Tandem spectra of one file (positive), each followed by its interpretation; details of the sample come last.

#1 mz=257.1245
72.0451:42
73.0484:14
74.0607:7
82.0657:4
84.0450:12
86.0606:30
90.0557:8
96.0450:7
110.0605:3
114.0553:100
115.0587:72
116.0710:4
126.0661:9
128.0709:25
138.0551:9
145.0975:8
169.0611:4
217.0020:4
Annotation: Best ion formula, uncertain: C10H17N4O4+. Estimated probability 0.51. tR 3.6 min.
Peaks: 145.0975 = C6H13N2O2+ | 138.0551 = C7H8NO2+ | 128.0709 = C6H10NO2+ | 126.0661 = C5H8N3O+ | 116.0710 = C5H10NO2+ | 114.0553 = C5H8NO2+ | 96.0450 = C5H6NO+ | 90.0557 = C3H8NO2+ | 86.0606 = C4H8NO+ | 84.0450 = C4H6NO+ | 74.0607 = C3H8NO+ | 72.0451 = C3H6NO+

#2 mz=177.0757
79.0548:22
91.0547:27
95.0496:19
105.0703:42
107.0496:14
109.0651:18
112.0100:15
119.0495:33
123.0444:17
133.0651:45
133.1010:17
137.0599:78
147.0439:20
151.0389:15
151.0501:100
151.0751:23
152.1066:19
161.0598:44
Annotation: Best ion formula, uncertain: C7H13O5+. This spectrum alone may not be enough to confirm it. Much of the strong signal is not assigned to this ion. tR 3.6 min.

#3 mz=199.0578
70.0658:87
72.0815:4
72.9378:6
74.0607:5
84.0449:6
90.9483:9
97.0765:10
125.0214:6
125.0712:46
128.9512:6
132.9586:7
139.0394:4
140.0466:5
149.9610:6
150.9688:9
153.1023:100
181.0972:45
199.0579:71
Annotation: Low-mass fragments fit 125.0712 C6H9N2O+. tR 3.6 min.

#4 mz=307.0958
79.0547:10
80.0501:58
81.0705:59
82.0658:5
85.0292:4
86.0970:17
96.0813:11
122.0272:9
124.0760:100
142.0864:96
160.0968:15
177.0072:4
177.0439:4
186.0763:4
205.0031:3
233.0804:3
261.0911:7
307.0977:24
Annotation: Likely formula C11H18N2O6S ([M+H]+, ion C11H19N2O6S+). Likely class: Carboxylic acids and derivatives. Estimated probability 0.86. tR 3.6 min.
Peaks: 307.0977 = C11H19N2O6S+ (precursor) | 261.0911 = C10H17N2O4S+ (loss of CH2O2) | 160.0968 = C7H14NO3+ | 142.0864 = C7H12NO2+ | 124.0760 = C7H10NO+ | 122.0272 = C3H8NO2S+ | 96.0813 = C6H10N+ | 86.0970 = C5H12N+ | 85.0292 = C4H5O2+ | 82.0658 = C5H8N+ | 81.0705 = C6H9+ | 80.0501 = C5H6N+ | 79.0547 = C6H7+

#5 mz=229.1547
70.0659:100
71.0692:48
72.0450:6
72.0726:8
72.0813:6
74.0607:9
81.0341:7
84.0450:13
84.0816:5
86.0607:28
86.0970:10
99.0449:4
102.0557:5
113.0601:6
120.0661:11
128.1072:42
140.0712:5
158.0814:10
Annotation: Likely formula C11H20N2O3 ([M+H]+, ion C11H21N2O3+). Likely class: Carboxylic acids and derivatives. Estimated probability 0.85. tR 3.6 min.
Peaks: 158.0814 = C7H12NO3+ (loss of C4H9N) | 140.0712 = C7H10NO2+ (loss of C4H11NO) | 128.1072 = C7H14NO+ | 120.0661 = C4H10NO3+ | 113.0601 = C6H9O2+ | 102.0557 = C4H8NO2+ | 99.0449 = C5H7O2+ | 86.0970 = C5H12N+ | 86.0607 = C4H8NO+ | 84.0816 = C5H10N+ | 84.0450 = C4H6NO+ | 81.0341 = C5H5O+ | 74.0607 = C3H8NO+ | 72.0813 = C4H10N+ | 72.0450 = C3H6NO+ | 70.0659 = C4H8N+

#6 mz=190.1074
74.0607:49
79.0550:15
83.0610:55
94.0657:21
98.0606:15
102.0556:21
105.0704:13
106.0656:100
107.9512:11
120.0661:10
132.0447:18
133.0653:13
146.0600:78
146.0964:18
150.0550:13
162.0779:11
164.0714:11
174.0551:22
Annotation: Composition C8H16NO4+; not identified further. Much of the strong signal is not assigned to this ion. tR 3.6 min.

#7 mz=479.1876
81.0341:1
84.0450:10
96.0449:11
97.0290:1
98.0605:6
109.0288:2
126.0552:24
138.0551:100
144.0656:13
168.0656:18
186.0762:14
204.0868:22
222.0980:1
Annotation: Likely (NAG)(NAM)-None, CC(=O)NC1C(OC2C(CO)OC(O)C(NC(C)=O)C2OC(C)C(=O)O)OC(CO)C(O)C1O or a close isomer (C19H32N2O13, [M+H-H2O]+). Likely class: Organooxygen compounds. Estimated probability 0.82. tR 3.7 min.
Peaks: 204.0868 = C8H14NO5+ | 186.0762 = C8H12NO4+ | 168.0656 = C8H10NO3+ | 144.0656 = C6H10NO3+ | 138.0551 = C7H8NO2+ | 126.0552 = C6H8NO2+ | 98.0605 = C5H8NO+ | 96.0449 = C5H6NO+ | 84.0450 = C4H6NO+
Structure candidates, most likely first: (NAG)(NAM)-None, CC(=O)NC1C(OC2C(CO)OC(O)C(NC(C)=O)C2OC(C)C(=O)O)OC(CO)C(O)C1O as [M+H-H2O]+ (0.26) | (NAG)(anNAM)-None, CC(=O)NC1C(OC2C3COC(O3)C(NC(C)=O)C2OC(C)C(=O)O)OC(CO)C(O)C1O as [M+H]+ (0.07) | beta-MurNAc-(1->4)-GlcpNAc, CC(=O)NC1C(O)OC(CO)C(OC2OC(CO)C(O)C(OC(C)C(=O)O)C2NC(C)=O)C1O as [M+H-H2O]+ (0.07) | CC(=O)NC1C(OC(=O)C(C)OC2C(O)C(CO)OC(O)C2NC(C)=O)OC(CO)C(O)C1O as [M+H-H2O]+ (0.03) | none of these (0.57)

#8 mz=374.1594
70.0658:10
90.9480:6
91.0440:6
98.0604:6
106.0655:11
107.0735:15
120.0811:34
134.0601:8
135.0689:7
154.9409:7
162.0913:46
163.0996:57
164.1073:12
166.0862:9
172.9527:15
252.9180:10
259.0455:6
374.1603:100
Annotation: Candidate ion formulas, none certain: C20H24NO6+, score 0.60. Top candidate: [M+H]+ of C20H23NO6. If C20H24NO6+: assigned ions: 166.0862 C9H12NO2+, 164.1073 C10H14NO+, 162.0913 C10H12NO+, 134.0601 C8H8NO+, 120.0811 C8H10N+, 106.0655 C7H8N+, 98.0604 C5H8NO+, 70.0658 C4H8N+. tR 3.7 min.

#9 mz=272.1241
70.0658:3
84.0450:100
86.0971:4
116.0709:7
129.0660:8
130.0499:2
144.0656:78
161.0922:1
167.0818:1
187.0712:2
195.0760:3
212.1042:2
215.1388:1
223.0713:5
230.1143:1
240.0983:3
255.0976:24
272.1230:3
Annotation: [M+H]+ of C11H17N3O5; a weak lead is COC(=O)C(CCC(N)=O)NC(=O)C1CCC(=O)N1 or something close to it. Likely class: Carboxylic acids and derivatives. Estimated probability 0.57. tR 3.7 min.
Peaks: 272.1230 = C11H18N3O5+ (precursor) | 255.0976 = C11H15N2O5+ (loss of NH3) | 223.0713 = C10H11N2O4+ (loss of CH7NO) | 144.0656 = C6H10NO3+ | 129.0660 = C5H9N2O2+ | 116.0709 = C5H10NO2+ | 84.0450 = C4H6NO+
Structure candidates for C11H17N3O5 [M+H]+, most likely first: COC(=O)C(CCC(N)=O)NC(=O)C1CCC(=O)N1 (0.57) | none of these (0.43)

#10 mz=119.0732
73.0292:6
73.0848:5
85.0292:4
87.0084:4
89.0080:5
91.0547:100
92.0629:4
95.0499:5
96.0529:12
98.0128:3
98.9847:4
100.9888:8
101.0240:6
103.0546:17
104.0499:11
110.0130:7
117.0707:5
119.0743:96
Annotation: Low-mass fragments fit 104.0499 C7H6N+, 103.0546 C8H7+, 91.0547 C7H7+. Possible markers: 91.0547 (benzyl or tropylium). tR 3.7 min.

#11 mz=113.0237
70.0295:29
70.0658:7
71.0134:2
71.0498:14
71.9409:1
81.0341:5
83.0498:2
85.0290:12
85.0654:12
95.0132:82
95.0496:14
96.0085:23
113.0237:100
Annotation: [M+H]+ of C5H4O3, probably 2-Furoic acid, O=C(O)c1ccco1. Likely class: Furans. Estimated probability 0.79. tR 3.7 min.
Peaks: 113.0237 = C5H5O3+ (precursor) | 95.0132 = C5H3O2+ (loss of H2O) | 85.0290 = C4H5O2+ (loss of CO)
Structure candidates for C5H4O3 [M+H]+, most likely first: 2-Furoic acid, O=C(O)c1ccco1 (0.79) | 3-Furoic acid, O=C(O)c1ccoc1 (0.03) | none of these (0.18)

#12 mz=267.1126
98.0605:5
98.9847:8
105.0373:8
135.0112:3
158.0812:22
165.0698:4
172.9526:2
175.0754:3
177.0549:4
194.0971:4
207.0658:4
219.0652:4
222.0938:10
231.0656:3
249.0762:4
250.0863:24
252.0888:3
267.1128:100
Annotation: Likely formula C16H14N2O2 ([M+H]+, ion C16H15N2O2+). tR 3.8 min.

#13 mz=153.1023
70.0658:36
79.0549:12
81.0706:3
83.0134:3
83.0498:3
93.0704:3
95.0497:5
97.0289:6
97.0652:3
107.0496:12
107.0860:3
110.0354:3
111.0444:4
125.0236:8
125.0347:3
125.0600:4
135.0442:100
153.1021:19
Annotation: Best ion formula, uncertain: C8H13N2O+. Much of the strong signal is not assigned to this ion. tR 3.8 min.

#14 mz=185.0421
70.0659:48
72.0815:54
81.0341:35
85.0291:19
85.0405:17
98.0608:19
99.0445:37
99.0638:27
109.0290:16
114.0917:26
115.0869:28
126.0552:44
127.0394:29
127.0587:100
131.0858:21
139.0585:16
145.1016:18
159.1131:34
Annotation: Low-mass fragments fit 99.0445 C5H7O2+, 85.0291 C4H5O2+. tR 3.8 min.

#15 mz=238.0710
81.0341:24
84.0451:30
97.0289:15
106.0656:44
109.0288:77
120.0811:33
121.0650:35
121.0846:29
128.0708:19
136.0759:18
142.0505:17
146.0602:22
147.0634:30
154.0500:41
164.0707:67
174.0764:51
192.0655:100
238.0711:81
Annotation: Best ion formula, uncertain: C11H12NO5+. Likely class: Carboxylic acids and derivatives. A better scan would help confirm this. Estimated probability 0.79. tR 3.8 min.
Peaks: 238.0711 = C11H12NO5+ (precursor) | 192.0655 = C10H10NO3+ (loss of CH2O2) | 164.0707 = C9H10NO2+ (loss of C2H2O3) | 154.0500 = C7H8NO3+ (loss of C4H4O2) | 146.0602 = C9H8NO+ (loss of C2H4O4) | 142.0505 = C6H8NO3+ (loss of C5H4O2) | 136.0759 = C8H10NO+ | 121.0650 = C8H9O+ | 120.0811 = C8H10N+ | 109.0288 = C6H5O2+ | 106.0656 = C7H8N+ | 97.0289 = C5H5O2+ | 84.0451 = C4H6NO+ | 81.0341 = C5H5O+

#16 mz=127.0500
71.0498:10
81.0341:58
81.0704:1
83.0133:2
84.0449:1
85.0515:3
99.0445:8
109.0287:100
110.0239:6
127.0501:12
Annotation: Likely formula C5H6N2O2 ([M+H]+, ion C5H7N2O2+). tR 3.8 min.

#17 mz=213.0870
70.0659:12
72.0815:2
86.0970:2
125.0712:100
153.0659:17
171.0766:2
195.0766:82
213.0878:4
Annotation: [M+H]+ of C9H12N2O4; a weak lead is O=C(O)CC1NC(=O)C2CCCN2C1=O or something close to it. Likely class: Carboxylic acids and derivatives. Estimated probability 0.57. tR 3.9 min.
Peaks: 213.0878 = C9H13N2O4+ (precursor) | 195.0766 = C9H11N2O3+ (loss of H2O) | 153.0659 = C7H9N2O2+ (loss of C2H4O2) | 125.0712 = C6H9N2O+ (loss of C3H4O3) | 70.0659 = C4H8N+
Structure candidates for C9H12N2O4 [M+H]+, most likely first: O=C(O)CC1NC(=O)C2CCCN2C1=O (0.57) | none of these (0.43)

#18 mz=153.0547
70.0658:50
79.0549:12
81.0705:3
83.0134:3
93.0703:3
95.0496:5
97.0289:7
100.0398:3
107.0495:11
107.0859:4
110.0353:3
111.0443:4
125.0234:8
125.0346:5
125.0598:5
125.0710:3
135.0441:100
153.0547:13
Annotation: Losses from the precursor: H2O to 135.0441, CH2O2 to 107.0495, C2H2O3 to 79.0549. Low-mass fragments fit 125.0346 C5H5N2O2+, 125.0234 C6H5O3+, 107.0495 C7H7O+, 97.0289 C5H5O2+, 79.0549 C6H7+. tR 3.9 min.

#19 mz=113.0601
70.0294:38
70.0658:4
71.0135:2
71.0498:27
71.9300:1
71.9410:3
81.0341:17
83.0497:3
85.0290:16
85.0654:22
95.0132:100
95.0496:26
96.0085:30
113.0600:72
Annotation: Composition C6H9O2+; not identified further. A better scan would help confirm this. tR 3.9 min.

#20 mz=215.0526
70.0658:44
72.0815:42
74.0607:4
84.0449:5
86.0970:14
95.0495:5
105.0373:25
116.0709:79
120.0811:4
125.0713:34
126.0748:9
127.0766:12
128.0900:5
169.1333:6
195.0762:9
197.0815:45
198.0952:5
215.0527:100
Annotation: Low-mass fragments fit 84.0449 C4H6NO+. tR 3.9 min.

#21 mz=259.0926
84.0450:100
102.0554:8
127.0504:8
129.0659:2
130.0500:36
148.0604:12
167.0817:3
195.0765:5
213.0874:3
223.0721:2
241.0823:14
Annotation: [M+H-H2O]+ of C10H16N2O7; a weak lead is Glu-glu, NC(CCC(=O)O)C(=O)NC(CCC(=O)O)C(=O)O or something close to it. Likely class: Carboxylic acids and derivatives. Estimated probability 0.54. tR 4.0 min.
Peaks: 241.0823 = C10H13N2O5+ (loss of H2O) | 195.0765 = C9H11N2O3+ (loss of CH2O2 + H2O) | 148.0604 = C5H10NO4+ | 130.0500 = C5H8NO3+ | 127.0504 = C5H7N2O2+ | 102.0554 = C4H8NO2+ | 84.0450 = C4H6NO+
Structure candidates, most likely first: Glu-glu, NC(CCC(=O)O)C(=O)NC(CCC(=O)O)C(=O)O as [M+H-H2O]+ (0.54) | PyroGlu-Glu, O=C(O)CCC(NC(=O)C1CCC(=O)N1)C(=O)O as [M+H]+ (0.17) | .gamma.-Glutamyl-L-glutamic Acid, NC(CCC(=O)NC(CCC(=O)O)C(=O)O)C(=O)O as [M+H-H2O]+ (0.08) | none of these (0.21)

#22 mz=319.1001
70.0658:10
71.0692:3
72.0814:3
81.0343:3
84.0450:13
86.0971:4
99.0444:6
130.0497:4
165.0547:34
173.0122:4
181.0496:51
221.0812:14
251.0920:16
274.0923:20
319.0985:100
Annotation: Low-mass fragments fit 99.0444 C5H7O2+, 84.0450 C4H6NO+, 72.0814 C4H10N+. Possible markers: 84.0450 (glutamate or glutamine fragment). tR 4.0 min.

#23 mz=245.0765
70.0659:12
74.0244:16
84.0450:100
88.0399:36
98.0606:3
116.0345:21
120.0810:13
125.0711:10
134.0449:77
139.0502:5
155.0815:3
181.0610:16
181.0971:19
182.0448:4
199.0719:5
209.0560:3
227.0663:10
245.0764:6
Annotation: [M+H]+ of C9H12N2O6; a weak lead is PyroGlu-Asp, O=C(O)CC(NC(=O)C1CCC(=O)N1)C(=O)O or something close to it. Estimated probability 0.52. tR 4.0 min.
Peaks: 245.0764 = C9H13N2O6+ (precursor) | 227.0663 = C9H11N2O5+ (loss of H2O) | 199.0719 = C8H11N2O4+ (loss of CH2O2) | 181.0610 = C8H9N2O3+ (loss of CH2O2 + H2O) | 139.0502 = C6H7N2O2+ | 134.0449 = C4H8NO4+ | 125.0711 = C6H9N2O+ | 120.0810 = C8H10N+ | 116.0345 = C4H6NO3+ | 88.0399 = C3H6NO2+ | 84.0450 = C4H6NO+ | 74.0244 = C2H4NO2+ | 70.0659 = C4H8N+
Structure candidates for C9H12N2O6 [M+H]+, most likely first: PyroGlu-Asp, O=C(O)CC(NC(=O)C1CCC(=O)N1)C(=O)O (0.46) | none of these (0.54)

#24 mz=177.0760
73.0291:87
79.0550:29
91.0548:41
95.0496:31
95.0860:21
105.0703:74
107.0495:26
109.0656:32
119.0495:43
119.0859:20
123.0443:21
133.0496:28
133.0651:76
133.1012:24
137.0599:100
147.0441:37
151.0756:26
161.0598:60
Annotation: Losses from the precursor: 3 H2O to 123.0443. Low-mass fragments fit 133.0496 C5H9O4+, 109.0656 C7H9O+. tR 4.0 min.

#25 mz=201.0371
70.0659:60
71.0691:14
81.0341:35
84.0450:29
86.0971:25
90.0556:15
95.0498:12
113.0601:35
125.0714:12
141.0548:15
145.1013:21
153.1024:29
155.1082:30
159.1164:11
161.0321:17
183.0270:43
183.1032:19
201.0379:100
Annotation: Losses from the precursor: H2O to 183.0270. tR 4.0 min.

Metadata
Study organism: Streptomyces
Mass spectrometer: Q Exactive
Sample metadata: extract: methanol; genotype: wild type
Title: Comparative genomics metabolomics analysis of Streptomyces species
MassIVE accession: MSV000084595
